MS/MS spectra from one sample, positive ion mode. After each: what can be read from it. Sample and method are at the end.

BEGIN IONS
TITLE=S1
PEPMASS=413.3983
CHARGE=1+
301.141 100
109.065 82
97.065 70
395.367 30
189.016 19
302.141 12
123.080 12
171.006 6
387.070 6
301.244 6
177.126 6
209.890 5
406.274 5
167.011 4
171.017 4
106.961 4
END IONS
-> Small ions: 123.080 C8H11O+, 109.065 C7H9O+, 97.065 C6H9O+. No confident formula. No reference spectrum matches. Observed at 3269 s.

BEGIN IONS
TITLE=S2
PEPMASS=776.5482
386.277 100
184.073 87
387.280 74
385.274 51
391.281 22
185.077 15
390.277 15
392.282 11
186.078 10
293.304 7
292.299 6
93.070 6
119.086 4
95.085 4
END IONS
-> Ion formula probably C45H77NO7P+. The selected precursor is its M+2 isotope peak. Observed at 3300 s.

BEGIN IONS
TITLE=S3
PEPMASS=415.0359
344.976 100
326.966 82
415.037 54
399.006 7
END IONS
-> Likely inorganic or metal-containing ion. Observed at 3333 s.

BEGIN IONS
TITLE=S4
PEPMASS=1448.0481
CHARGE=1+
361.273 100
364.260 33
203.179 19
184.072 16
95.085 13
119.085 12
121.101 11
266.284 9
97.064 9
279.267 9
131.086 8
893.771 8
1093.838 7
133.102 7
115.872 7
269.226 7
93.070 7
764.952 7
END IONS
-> Tentatively the lipid PE O-36:5 (C41H74NO7P, [2M+H]+). Another ion of the same compound would help confirm this. Observed at 3322 s.

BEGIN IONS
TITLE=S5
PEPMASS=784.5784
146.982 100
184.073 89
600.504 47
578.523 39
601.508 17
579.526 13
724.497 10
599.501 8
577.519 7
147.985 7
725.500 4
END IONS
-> No confident formula. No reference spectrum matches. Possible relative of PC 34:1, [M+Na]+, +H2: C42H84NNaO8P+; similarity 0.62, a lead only. Observed at 3349 s.

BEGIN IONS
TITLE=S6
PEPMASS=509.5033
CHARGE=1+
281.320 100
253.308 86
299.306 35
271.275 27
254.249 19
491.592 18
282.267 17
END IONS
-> C32H65N2O2+; most likely C32H64N2O2 as [M+H]+. No structure assigned. Likely class: Fatty Acyls. A better scan would help confirm this. Observed at 3248 s.
Chance of each structure for C32H64N2O2 [M+H]+: N-[2-(tetradecanoylamino)ethyl]hexadecanamide, CCCCCCCCCCCCCCCC(=O)NCCNC(=O)CCCCCCCCCCCCC, p=0.45; none of these, p=0.55

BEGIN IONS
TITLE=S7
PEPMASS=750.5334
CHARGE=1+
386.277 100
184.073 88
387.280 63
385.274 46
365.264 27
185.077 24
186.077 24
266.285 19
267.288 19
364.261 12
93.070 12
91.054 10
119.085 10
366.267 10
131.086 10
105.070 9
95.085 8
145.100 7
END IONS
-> Small ions: 131.086 C10H11+, 119.085 C9H11+, 105.070 C8H9+, 95.085 C7H11+, 93.070 C7H9+, 91.054 C7H7+. No confident formula. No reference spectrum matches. Observed at 3274 s.

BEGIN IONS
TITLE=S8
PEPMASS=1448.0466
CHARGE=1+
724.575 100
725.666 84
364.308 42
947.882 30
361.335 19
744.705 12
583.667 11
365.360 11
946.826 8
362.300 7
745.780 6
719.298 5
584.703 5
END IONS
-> Ion formula probably C82H149N2O14P2+. Another ion of the same compound would help confirm this. Much of the strong signal is not assigned to this ion. Observed at 3321 s.

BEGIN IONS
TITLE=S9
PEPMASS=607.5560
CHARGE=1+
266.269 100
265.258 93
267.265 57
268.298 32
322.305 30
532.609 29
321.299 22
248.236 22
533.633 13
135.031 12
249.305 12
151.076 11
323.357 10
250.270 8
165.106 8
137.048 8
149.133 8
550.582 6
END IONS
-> Small ions: 151.076 C9H11O2+, 149.133 C11H17+. No confident formula. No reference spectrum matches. Observed at 3160 s.

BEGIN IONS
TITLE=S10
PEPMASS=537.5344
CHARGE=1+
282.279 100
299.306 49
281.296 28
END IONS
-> Likely N-[2-(hexadecanoylamino)ethyl]hexadecanamide, CCCCCCCCCCCCCCCC(=O)NCCNC(=O)CCCCCCCCCCCCCCC or a close isomer (C34H68N2O2, [M+H]+). Likely class: Fatty Acyls. Observed at 3441 s.
Chance of each structure for C34H68N2O2 [M+H]+: N-[2-(hexadecanoylamino)ethyl]hexadecanamide, CCCCCCCCCCCCCCCC(=O)NCCNC(=O)CCCCCCCCCCCCCCC, p=0.73; 2-hexyl-N-[2-(2-hexyldecanoylamino)ethyl]decanamide, CCCCCCCCC(CCCCCC)C(=O)NCCNC(=O)C(CCCCCC)CCCCCCCC, p=0.04; none of these, p=0.23

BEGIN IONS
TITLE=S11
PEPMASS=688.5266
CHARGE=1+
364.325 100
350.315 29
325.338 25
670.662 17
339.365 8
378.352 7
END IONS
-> The ion is C38H75NO7P+. Likely class: Glycerophospholipids. A better scan would help confirm this. Observed at 3386 s.

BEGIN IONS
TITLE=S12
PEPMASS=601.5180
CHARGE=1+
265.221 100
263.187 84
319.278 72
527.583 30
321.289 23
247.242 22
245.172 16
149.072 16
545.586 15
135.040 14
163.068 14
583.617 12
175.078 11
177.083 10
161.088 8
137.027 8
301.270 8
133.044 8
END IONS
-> Ion formula probably C39H69O4+. A better scan would help confirm this. Much of the strong signal is not assigned to this ion. Observed at 3260 s.

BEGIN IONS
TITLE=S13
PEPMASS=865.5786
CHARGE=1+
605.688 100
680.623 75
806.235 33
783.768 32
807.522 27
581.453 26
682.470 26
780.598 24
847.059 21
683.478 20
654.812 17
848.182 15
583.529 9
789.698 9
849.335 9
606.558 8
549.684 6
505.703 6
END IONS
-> Ion formula probably C45H86O13P+. Another ion of the same compound would help confirm this. Much of the strong signal is not assigned to this ion. Observed at 3178 s.

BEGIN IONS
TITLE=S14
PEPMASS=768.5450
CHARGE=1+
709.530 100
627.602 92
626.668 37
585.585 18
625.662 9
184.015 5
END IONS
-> Ion formula probably C43H77NO8P+. The selected precursor is its M+2 isotope peak. Observed at 3235 s.

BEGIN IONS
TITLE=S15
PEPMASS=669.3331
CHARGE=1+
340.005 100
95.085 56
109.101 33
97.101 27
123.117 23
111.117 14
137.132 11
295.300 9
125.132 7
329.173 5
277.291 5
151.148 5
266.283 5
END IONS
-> Small ions: 137.132 C10H17+, 125.132 C9H17+, 123.117 C9H15+, 111.117 C8H15+, 109.101 C8H13+, 97.101 C7H13+, 95.085 C7H11+. No confident formula. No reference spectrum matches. Observed at 3385 s.

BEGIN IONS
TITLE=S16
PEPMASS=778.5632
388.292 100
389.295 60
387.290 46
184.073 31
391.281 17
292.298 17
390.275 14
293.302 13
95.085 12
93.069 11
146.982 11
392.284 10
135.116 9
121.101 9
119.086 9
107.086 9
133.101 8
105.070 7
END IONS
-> Small ions: 135.116 C10H15+, 133.101 C10H13+, 121.101 C9H13+, 119.086 C9H11+, 107.086 C8H11+, 105.070 C8H9+, 95.085 C7H11+. No confident formula. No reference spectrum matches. Observed at 3362 s.

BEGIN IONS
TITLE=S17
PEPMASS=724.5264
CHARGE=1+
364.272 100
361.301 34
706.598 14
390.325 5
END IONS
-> Ion formula probably C41H75NO7P+. A better scan would help confirm this. Observed at 3296 s.

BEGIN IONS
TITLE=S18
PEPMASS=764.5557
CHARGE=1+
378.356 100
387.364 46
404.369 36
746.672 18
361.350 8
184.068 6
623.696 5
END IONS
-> Ion formula probably C44H79NO7P+. A better scan would help confirm this. Much of the strong signal is not assigned to this ion. Observed at 3426 s.

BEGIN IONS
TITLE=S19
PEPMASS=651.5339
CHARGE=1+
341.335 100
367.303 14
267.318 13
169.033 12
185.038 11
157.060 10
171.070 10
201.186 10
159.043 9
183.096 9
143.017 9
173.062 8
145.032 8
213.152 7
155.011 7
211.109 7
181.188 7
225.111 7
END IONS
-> The ion is C43H71O4+. A better scan would help confirm this. Much of the strong signal is not assigned to this ion. Observed at 3371 s.

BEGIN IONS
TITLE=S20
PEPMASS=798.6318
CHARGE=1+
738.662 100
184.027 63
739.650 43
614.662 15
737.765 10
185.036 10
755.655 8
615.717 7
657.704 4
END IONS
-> The ion is C46H89NO7P+. A better scan would help confirm this. Observed at 3432 s.

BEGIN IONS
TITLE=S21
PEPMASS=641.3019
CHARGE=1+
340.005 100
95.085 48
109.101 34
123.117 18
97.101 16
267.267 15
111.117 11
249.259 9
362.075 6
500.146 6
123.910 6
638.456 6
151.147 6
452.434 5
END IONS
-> Small ions: 123.117 C9H15+, 111.117 C8H15+, 109.101 C8H13+, 97.101 C7H13+, 95.085 C7H11+. No confident formula. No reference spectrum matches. Observed at 3173 s.

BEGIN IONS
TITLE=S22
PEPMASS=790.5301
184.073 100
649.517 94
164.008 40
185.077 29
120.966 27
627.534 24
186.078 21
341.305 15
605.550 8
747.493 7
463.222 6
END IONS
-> Ion formula probably C43H78NNaO8P+. Observed at 3414 s.

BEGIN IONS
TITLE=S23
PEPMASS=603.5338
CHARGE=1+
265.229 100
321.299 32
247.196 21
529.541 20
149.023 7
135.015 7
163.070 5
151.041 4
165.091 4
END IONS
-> The ion is C39H71O4+. A better scan would help confirm this. Much of the strong signal is not assigned to this ion. Observed at 3383 s.

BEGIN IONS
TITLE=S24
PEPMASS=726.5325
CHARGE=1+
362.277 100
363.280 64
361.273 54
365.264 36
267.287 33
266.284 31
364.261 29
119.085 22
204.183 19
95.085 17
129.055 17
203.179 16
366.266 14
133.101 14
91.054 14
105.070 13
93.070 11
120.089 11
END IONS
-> The ion is C41H75NO7P+. Likely class: Glycerophospholipids. The selected precursor is its M+2 isotope peak. Observed at 3317 s.

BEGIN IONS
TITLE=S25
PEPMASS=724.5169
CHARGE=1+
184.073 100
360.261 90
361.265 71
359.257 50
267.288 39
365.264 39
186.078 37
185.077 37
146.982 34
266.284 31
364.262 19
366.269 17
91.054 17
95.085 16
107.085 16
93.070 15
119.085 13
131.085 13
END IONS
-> Ion formula probably C41H73NO7P+. The selected precursor is its M+2 isotope peak. Observed at 3188 s.

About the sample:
Organism: Homo sapiens
Instrument: LTQ Orbitrap Velos
Study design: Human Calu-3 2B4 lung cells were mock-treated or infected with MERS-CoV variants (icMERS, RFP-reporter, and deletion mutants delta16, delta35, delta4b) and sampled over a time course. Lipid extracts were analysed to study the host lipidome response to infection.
Treatment: icMERS-CoV infection
Time: 3 hours
Material: Calu-3 2B4 cells
Method: lipidomics, positive mode
Project: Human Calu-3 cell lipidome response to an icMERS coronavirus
